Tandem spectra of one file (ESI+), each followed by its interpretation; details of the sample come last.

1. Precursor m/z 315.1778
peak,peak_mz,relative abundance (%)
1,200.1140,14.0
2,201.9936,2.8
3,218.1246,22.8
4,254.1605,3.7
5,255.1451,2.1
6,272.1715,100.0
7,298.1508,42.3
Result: Mass differences fit NH3 to 298.1508, HNCO to 272.1715. No formula scored well. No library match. Retention time: 80 s.

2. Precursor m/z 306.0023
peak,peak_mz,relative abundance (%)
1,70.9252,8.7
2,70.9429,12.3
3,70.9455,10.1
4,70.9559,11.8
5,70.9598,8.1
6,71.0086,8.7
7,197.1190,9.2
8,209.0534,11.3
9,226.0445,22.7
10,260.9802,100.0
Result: Mass differences fit CH3NO to 260.9802, SO3 to 226.0445. No formula scored well. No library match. Retention time: 83 s.

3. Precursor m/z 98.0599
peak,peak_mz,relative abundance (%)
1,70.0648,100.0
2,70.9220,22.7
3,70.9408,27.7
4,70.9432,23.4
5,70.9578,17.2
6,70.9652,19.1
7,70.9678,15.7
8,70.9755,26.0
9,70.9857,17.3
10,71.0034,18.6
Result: Mass differences fit CO to 70.0648. Best ion formula, uncertain: C5H8NO+. Some main peaks are unassigned, so the spectrum may be mixed. Retention time: 108 s.

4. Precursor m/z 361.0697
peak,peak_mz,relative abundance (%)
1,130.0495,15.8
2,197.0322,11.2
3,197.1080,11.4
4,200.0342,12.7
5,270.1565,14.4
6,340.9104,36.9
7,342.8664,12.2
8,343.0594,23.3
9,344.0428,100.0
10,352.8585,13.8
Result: Mass differences fit NH3 to 344.0428, H2O to 343.0594. Best ion formula, uncertain: C16H14ClN4O4+. Retention time: 140 s.

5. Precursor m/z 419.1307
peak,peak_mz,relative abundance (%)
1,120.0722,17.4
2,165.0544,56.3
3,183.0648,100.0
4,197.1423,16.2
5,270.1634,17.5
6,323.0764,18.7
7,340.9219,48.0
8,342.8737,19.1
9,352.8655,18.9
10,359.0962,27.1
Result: Best ion formula, uncertain: C19H24NaO9+. Some main peaks are unassigned, so the spectrum may be mixed. Retention time: 174 s.

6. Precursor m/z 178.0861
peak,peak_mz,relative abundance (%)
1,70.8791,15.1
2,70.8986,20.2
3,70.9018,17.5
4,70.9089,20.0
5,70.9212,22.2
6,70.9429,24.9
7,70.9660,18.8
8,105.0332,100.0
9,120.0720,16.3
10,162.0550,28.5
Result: Likely formula C10H11NO2 ([M+H]+, ion C10H12NO2+). Some main peaks are unassigned, so the spectrum may be mixed. Retention time: 219 s.

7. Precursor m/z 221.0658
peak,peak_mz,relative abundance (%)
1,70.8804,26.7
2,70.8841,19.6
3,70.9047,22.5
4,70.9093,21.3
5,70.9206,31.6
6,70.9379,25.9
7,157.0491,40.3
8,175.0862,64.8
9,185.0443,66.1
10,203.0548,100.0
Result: Mass differences fit H2O to 203.0548, 2 H2O to 185.0443, CH2O2 + H2O to 157.0491. No formula scored well. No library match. Retention time: 223 s.

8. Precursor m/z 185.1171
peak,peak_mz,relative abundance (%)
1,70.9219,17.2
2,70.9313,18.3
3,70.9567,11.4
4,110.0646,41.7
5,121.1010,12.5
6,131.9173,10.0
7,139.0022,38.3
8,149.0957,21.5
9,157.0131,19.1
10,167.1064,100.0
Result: Mass differences fit H2O to 167.1064, 2 H2O to 149.0957, CH2O2 + H2O to 121.1010. Fragments: 167.1064 C10H15O2+, 149.0957 C10H13O+, 121.1010 C9H13+. Composition C10H17O3+; not identified further. Some main peaks are unassigned, so the spectrum may be mixed. Retention time: 303 s.

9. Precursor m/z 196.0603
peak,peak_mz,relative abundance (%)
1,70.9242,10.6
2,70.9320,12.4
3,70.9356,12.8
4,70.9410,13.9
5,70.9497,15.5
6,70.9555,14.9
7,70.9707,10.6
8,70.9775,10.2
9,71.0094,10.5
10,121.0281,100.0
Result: Mass differences fit C2H5NO2 to 121.0281. Composition C9H10NO4+; not identified further. Some main peaks are unassigned, so the spectrum may be mixed. Retention time: 312 s.

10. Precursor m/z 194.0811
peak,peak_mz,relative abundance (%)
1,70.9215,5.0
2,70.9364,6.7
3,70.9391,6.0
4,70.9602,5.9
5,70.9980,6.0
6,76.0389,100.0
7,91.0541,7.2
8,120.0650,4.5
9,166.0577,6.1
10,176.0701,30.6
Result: Mass differences fit H2O to 176.0701. Fragment formulas: 176.0701 C10H10NO2+, 76.0389 C2H6NO2+. Tentatively Phenylacetylglycine, O=C(O)CNC(=O)Cc1ccccc1 (C10H11NO3, [M+H]+). Retention time: 315 s.
Candidates for C10H11NO3 [M+H]+, with the chance of each: 0.56 Phenylacetylglycine, O=C(O)CNC(=O)Cc1ccccc1; 0.44 something else

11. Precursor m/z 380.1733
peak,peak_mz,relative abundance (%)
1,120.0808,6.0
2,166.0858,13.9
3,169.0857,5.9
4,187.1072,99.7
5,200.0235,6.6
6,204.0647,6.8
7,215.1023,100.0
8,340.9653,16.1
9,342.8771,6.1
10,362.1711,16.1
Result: No formula scored well. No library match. Retention time: 324 s.

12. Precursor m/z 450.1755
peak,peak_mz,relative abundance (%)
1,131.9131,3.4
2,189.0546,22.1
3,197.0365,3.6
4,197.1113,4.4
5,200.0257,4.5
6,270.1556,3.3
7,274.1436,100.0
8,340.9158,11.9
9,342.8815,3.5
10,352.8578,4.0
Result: Mass differences fit C6H8O6 to 274.1436. Best ion formula, uncertain: C22H28NO9+. Retention time: 405 s.

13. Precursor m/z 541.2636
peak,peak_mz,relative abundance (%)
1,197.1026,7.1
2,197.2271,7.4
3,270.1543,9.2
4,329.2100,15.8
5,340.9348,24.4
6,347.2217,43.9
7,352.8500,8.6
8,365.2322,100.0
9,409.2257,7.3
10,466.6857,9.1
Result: Mass differences fit C6H8O6 to 365.2322. Likely formula C27H40O11 ([M+H]+, ion C27H41O11+). Retention time: 436 s.

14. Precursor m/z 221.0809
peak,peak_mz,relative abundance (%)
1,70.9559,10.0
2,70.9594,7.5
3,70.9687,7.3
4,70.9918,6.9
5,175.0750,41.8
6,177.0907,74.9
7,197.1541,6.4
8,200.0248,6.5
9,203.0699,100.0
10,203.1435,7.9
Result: Mass differences fit H2O to 203.0699, CO2 to 177.0907, CH2O2 to 175.0750. Fragments: 203.0699 C12H11O3+, 177.0907 C11H13O2+, 175.0750 C11H11O2+. Likely formula C12H12O4 ([M+H]+, ion C12H13O4+). Retention time: 437 s.

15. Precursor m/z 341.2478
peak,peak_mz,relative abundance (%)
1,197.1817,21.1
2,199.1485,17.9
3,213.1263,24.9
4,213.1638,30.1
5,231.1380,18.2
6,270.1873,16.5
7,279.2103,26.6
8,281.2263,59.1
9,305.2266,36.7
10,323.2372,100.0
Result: Mass differences fit H2O to 323.2372, 2 H2O to 305.2266, C2H4O2 to 281.2263. Best ion formula, uncertain: C23H33O2+. Retention time: 526 s.

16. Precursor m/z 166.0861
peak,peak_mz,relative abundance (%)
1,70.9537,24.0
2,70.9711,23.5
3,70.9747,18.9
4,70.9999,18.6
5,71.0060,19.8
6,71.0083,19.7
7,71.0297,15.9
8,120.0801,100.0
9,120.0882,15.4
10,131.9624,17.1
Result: Mass differences fit CH2O2 to 120.0801. Likely formula C9H11NO2 ([M+H]+, ion C9H12NO2+). Some main peaks are unassigned, so the spectrum may be mixed. Retention time: 540 s.

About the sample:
Species: Homo sapiens
MS platform: LTQ Orbitrap
Treatment: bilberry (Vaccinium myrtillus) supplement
Method: positive ionization, DDA, LTQ Orbitrap
Time: 48 h
Material: urine
Dataset: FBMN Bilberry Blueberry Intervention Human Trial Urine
Keywords: Metabolomics, Clinical trial, Human Urine, High Resolution LC-MS
